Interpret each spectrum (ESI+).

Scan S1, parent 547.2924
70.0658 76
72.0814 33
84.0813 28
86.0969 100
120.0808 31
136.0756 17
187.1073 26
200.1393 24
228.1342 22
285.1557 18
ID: Small ions: 120.0808 C8H10N+, 86.0969 C5H12N+, 84.0813 C5H10N+, 72.0814 C4H10N+, 70.0658 C4H8N+. No formula scored well. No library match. Retention time: 167 s.

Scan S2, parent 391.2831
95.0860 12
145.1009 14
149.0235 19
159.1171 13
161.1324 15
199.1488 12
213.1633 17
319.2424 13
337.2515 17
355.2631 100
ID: C24H39O4+; most likely C24H38O4 as [M+H]+. No structure assigned. Estimated probability 0.80. Retention time: 254 s.
Peaks:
95.0860 C7H11+
145.1009 C11H13+
149.0235 C8H5O3+
159.1171 C12H15+
161.1324 C12H17+
199.1488 C15H19+
213.1633 C16H21+
319.2424 C24H31+
337.2515 C24H33O+
355.2631 C24H35O2+
Possible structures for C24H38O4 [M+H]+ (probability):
3alpha,12beta-Dihydroxy-5beta-chol-9(11)-en-24-oic Acid, CC(CCC(=O)O)C1CCC2C3CCC4CC(O)CCC4(C)C3=CC(O)C12C: 0.15
3beta-Hydroxy-11-oxo-5beta-cholan-24-oic Acid, CC(CCC(=O)O)C1CCC2C3CCC4CC(O)CCC4(C)C3C(=O)CC12C: 0.08
3alpha,7beta-Dihydroxy-5beta-chol-22-en-24-oic Acid, CC(C=CC(=O)O)C1CCC2C3C(O)CC4CC(O)CCC4(C)C3CCC12C: 0.06
7beta-Hydroxy-12-oxo-5beta-cholan-24-oic Acid, CC(CCC(=O)O)C1CCC2C3C(O)CC4CCCCC4(C)C3CC(=O)C12C: 0.05
3beta,6beta-Dihydroxychol-4-en-24-oic Acid, CC(CCC(=O)O)C1CCC2C3CC(O)C4=CC(O)CCC4(C)C3CCC12C: 0.04
other: 0.62

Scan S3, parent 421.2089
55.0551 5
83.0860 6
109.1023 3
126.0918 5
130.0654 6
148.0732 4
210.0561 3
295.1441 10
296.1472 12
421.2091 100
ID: Small ions: 130.0654 C9H8N+, 126.0918 C7H12NO+, 83.0860 C6H11+, 55.0551 C4H7+. No formula scored well. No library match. Retention time: 226 s.

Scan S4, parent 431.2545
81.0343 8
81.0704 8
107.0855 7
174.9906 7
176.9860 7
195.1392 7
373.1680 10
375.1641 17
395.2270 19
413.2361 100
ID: Small ions: 107.0855 C8H11+, 81.0704 C6H9+, 81.0343 C5H5O+. No formula scored well. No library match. Retention time: 294 s.

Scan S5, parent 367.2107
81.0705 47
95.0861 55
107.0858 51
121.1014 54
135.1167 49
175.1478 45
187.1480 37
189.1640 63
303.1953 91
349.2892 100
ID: C20H31O6+; most likely C20H30O6 as [M+H]+. No structure assigned. Estimated probability 0.78. Retention time: 248 s.
Peaks:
81.0705 C6H9+
95.0861 C7H11+
107.0858 C8H11+
121.1014 C9H13+
135.1167 C10H15+
175.1478 C13H19+
187.1480 C14H19+
189.1640 C14H21+
303.1953 C19H27O3+

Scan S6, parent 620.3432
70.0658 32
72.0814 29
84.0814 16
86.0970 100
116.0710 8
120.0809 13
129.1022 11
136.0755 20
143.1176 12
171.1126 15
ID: Small ions: 120.0809 C8H10N+, 116.0710 C5H10NO2+, 86.0970 C5H12N+, 84.0814 C5H10N+, 72.0814 C4H10N+, 70.0658 C4H8N+. No formula scored well. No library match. Retention time: 167 s.

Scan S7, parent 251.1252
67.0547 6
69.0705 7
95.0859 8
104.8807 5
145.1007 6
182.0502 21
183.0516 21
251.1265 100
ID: Small ions: 95.0859 C7H11+, 69.0705 C5H9+, 67.0547 C5H7+. No formula scored well. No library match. Retention time: 223 s.

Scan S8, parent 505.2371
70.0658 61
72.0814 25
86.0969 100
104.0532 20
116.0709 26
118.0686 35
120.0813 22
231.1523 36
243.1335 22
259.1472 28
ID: Small ions: 120.0813 C8H10N+, 116.0709 C5H10NO2+, 86.0969 C5H12N+, 72.0814 C4H10N+, 70.0658 C4H8N+. No formula scored well. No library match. Retention time: 169 s.

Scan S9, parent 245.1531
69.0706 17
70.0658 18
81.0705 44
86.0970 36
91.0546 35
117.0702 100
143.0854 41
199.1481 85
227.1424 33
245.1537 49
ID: Mass differences fit H2O to 227.1424, CH2O2 to 199.1481. Small ions: 143.0854 C11H11+, 117.0702 C9H9+, 91.0546 C7H7+, 86.0970 C5H12N+, 81.0705 C6H9+, 70.0658 C4H8N+, 69.0706 C5H9+. No formula scored well. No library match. Retention time: 212 s.

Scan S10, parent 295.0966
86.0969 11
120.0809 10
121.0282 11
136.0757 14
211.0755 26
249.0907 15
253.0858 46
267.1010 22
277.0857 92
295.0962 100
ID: Mass differences fit H2O to 277.0857, C2H2O to 253.0858, CH2O2 to 249.0907. Small ions: 120.0809 C8H10N+, 86.0969 C5H12N+. No formula scored well. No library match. Retention time: 176 s.

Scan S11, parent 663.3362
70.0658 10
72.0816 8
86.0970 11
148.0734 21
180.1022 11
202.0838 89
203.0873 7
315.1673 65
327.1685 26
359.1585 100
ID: Small ions: 86.0970 C5H12N+, 72.0816 C4H10N+, 70.0658 C4H8N+. No formula scored well. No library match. Retention time: 229 s.

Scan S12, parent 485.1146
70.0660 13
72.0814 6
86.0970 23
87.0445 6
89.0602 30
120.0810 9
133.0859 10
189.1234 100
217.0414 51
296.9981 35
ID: Small ions: 120.0810 C8H10N+, 89.0602 C4H9O2+, 87.0445 C4H7O2+, 86.0970 C5H12N+, 72.0814 C4H10N+, 70.0660 C4H8N+. No formula scored well. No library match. Retention time: 191 s.

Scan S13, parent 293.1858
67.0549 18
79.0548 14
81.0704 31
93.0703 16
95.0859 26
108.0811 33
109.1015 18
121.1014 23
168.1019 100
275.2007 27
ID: Composition C16H25N2O3+; not identified further. This scan alone may not settle the call. Estimated probability 0.91. Retention time: 223 s.
Peaks:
67.0549 C5H7+
79.0548 C6H7+
81.0704 C6H9+
93.0703 C7H9+
95.0859 C7H11+
108.0811 C7H10N+
109.1015 C8H13+
121.1014 C9H13+
168.1019 C9H14NO2+

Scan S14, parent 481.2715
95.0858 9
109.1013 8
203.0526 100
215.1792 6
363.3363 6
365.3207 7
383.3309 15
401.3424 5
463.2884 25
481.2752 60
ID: Small ions: 109.1013 C8H13+, 95.0858 C7H11+. No formula scored well. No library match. Retention time: 271 s.

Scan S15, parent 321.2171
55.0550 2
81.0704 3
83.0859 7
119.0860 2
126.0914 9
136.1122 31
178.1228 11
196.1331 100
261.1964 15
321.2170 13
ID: Tentative composition C18H29N2O3+. Estimated probability 0.81. Retention time: 227 s.
Peaks:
83.0859 C6H11+
126.0914 C7H12NO+
136.1122 C9H14N+
178.1228 C11H16NO+
196.1331 C11H18NO2+
261.1964 C16H25N2O+
321.2170 C18H29N2O3+ (precursor)

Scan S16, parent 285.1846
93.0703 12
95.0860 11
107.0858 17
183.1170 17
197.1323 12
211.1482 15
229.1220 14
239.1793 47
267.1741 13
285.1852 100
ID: Mass differences fit H2O to 267.1741, CH2O2 to 239.1793, C4H8 to 229.1220. Small ions: 107.0858 C8H11+, 95.0860 C7H11+, 93.0703 C7H9+. No formula scored well. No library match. Retention time: 168 s.

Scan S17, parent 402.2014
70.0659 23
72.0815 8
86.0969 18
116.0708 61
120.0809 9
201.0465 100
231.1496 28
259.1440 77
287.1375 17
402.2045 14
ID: C21H28N3O5+; most likely C21H27N3O5 as [M+H]+. No structure assigned. Likely class: Carboxylic acids and derivatives. Estimated probability 0.85. Retention time: 227 s.
Peaks:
70.0659 C4H8N+
72.0815 C4H10N+
86.0969 C5H12N+
116.0708 C5H10NO2+
120.0809 C8H10N+
231.1496 C14H19N2O+
259.1440 C15H19N2O2+
402.2045 C21H28N3O5+ (precursor)

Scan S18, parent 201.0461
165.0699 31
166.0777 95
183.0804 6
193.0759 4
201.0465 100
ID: [M+H-H2O]+ of C13H11ClO; best candidate, uncertain: 4-Chlorobenzhydrol, OC(c1ccccc1)c1ccc(Cl)cc1. Likely class: Benzene and substituted derivatives. Estimated probability 0.56. Retention time: 227 s.
Peaks:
165.0699 C13H9+
166.0777 C13H10+•
201.0465 C13H10Cl+ (precursor)
Possible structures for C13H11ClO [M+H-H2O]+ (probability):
4-Chlorobenzhydrol, OC(c1ccccc1)c1ccc(Cl)cc1: 0.56
other: 0.44

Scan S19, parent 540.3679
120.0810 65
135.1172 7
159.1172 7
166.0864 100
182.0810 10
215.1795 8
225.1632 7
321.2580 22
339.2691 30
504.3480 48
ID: [M+H]+ of C33H49NO5, probably Phe-DCA, CC(CCC(=O)NC(Cc1ccccc1)C(=O)O)C1CCC2C3CCC4CC(O)CCC4(C)C3CC(O)C12C. Estimated probability 0.70. Retention time: 305 s.
Peaks:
120.0810 C8H10N+ phenylalanine immonium
135.1172 C10H15+
159.1172 C12H15+
166.0864 C9H12NO2+ from *NC(Cc1ccccc1)C(=O)O
182.0810 C9H12NO3+
215.1795 C16H23+
225.1632 C17H21+
321.2580 C24H33+
339.2691 C24H35O+
504.3480 C33H46NO3+
Possible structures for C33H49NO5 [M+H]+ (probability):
Phe-DCA, CC(CCC(=O)NC(Cc1ccccc1)C(=O)O)C1CCC2C3CCC4CC(O)CCC4(C)C3CC(O)C12C: 0.70
Phenylalanine conjugated chenodeoxycholic acid, CC(CCC(=O)NC(Cc1ccccc1)C(=O)O)C1CCC2C3C(O)CC4CC(O)CCC4(C)C3CCC12C: 0.04
other: 0.26

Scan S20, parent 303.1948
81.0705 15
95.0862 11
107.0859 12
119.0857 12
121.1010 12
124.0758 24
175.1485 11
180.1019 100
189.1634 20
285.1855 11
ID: Tentative composition C19H27O3+. The call may need more than this one scan. Retention time: 248 s.

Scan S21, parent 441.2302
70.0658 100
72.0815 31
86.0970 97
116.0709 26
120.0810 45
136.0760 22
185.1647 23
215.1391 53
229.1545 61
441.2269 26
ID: Small ions: 120.0810 C8H10N+, 116.0709 C5H10NO2+, 86.0970 C5H12N+, 72.0815 C4H10N+, 70.0658 C4H8N+. No formula scored well. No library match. Retention time: 167 s.

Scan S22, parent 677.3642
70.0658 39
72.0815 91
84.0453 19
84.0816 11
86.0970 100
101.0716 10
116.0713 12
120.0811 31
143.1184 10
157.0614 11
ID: Small ions: 143.1184 C7H15N2O+, 120.0811 C8H10N+, 116.0713 C5H10NO2+, 101.0716 C4H9N2O+, 86.0970 C5H12N+, 84.0816 C5H10N+, 84.0453 C4H6NO+, 72.0815 C4H10N+, 70.0658 C4H8N+. No formula scored well. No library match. Retention time: 162 s.

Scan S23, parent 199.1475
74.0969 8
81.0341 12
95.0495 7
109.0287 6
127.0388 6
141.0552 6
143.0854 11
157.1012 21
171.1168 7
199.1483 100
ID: Tentative composition C15H19+. Retention time: 281 s.

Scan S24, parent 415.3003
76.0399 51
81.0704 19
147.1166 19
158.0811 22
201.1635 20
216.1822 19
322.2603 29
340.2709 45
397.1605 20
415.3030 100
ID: Mass differences fit C2H5NO2 to 340.2709. Small ions: 147.1166 C11H15+, 81.0704 C6H9+, 76.0399 C2H6NO2+. No formula scored well. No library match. Retention time: 235 s.

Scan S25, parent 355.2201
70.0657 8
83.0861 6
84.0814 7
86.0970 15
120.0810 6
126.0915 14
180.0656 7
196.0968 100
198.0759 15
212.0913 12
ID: Small ions: 120.0810 C8H10N+, 86.0970 C5H12N+, 84.0814 C5H10N+, 83.0861 C6H11+, 70.0657 C4H8N+. Tentative formulas, best first: C18H31N2O5+ (score 0.15, explains 100%). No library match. Retention time: 171 s.

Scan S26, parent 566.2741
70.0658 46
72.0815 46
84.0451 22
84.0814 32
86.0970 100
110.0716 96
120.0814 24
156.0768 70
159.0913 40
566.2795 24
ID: Small ions: 159.0913 C10H11N2+, 120.0814 C8H10N+, 86.0970 C5H12N+, 84.0814 C5H10N+, 84.0451 C4H6NO+, 72.0815 C4H10N+, 70.0658 C4H8N+. No formula scored well. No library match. Retention time: 173 s.

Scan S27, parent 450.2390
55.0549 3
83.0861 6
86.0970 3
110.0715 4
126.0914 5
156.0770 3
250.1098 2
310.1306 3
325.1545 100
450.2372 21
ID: Small ions: 83.0861 C6H11+. Tentative formulas, best first: C26H32N3O4+ (score 0.37, explains 97%). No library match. Retention time: 211 s.

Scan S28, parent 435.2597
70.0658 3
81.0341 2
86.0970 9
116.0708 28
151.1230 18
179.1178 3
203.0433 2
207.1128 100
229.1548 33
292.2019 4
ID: Tentative composition C22H35N4O5+. The call may need more than this one scan. Estimated probability 0.66. Retention time: 225 s.
Peaks:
86.0970 C5H12N+
116.0708 C5H10NO2+
151.1230 C9H15N2+
207.1128 C11H15N2O2+
229.1548 C11H21N2O3+
292.2019 C16H26N3O2+

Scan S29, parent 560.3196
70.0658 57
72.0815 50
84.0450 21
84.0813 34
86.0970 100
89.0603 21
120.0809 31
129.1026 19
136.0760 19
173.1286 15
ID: Small ions: 129.1026 C6H13N2O+, 120.0809 C8H10N+, 89.0603 C4H9O2+, 86.0970 C5H12N+, 84.0813 C5H10N+, 84.0450 C4H6NO+, 72.0815 C4H10N+, 70.0658 C4H8N+. No formula scored well. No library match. Retention time: 173 s.

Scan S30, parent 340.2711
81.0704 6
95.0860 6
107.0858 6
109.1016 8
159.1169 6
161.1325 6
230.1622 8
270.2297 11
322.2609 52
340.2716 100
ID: Mass differences fit H2O to 322.2609. Small ions: 161.1325 C12H17+, 159.1169 C12H15+, 109.1016 C8H13+, 107.0858 C8H11+, 95.0860 C7H11+, 81.0704 C6H9+. No formula scored well. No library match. Retention time: 276 s.

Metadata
Organism or sample type: Homo sapiens
MS platform: Q Exactive
Study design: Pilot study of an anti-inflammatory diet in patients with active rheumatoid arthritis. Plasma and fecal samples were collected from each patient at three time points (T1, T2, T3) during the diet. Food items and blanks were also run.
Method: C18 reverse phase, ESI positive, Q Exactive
Time: visit T2
Clinical group: rheumatoid arthritis
Material: feces
Treatment: anti-inflammatory diet
Extract: methanol-water (1:1)
Title: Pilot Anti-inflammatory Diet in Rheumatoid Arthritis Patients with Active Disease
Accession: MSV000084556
